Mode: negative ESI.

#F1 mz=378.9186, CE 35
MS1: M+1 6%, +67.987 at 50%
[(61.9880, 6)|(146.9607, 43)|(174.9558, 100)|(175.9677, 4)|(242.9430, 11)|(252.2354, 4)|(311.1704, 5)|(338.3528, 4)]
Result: Reads as inorganic or metal-containing ion. Observed at 8.4 min.

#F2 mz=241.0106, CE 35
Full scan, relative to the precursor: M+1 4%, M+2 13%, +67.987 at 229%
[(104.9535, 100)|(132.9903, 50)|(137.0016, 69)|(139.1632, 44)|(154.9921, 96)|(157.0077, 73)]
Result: Tentative composition C6H4F7O2-. This scan alone may not settle the call. Observed at 8.4 min.

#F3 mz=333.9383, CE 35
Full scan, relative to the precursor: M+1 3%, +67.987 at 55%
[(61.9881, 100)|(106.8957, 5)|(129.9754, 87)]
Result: Reads as salt cluster ion (C4H4NO11Na4-). This scan alone may not settle the call. Observed at 8.4 min.

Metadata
Sample origin: Vibrio cholerae
Acquired on: Thermo Fusion Orbitrap
Method: rp neg
Strain: N16961 background
Material: bacterial cells
Sample: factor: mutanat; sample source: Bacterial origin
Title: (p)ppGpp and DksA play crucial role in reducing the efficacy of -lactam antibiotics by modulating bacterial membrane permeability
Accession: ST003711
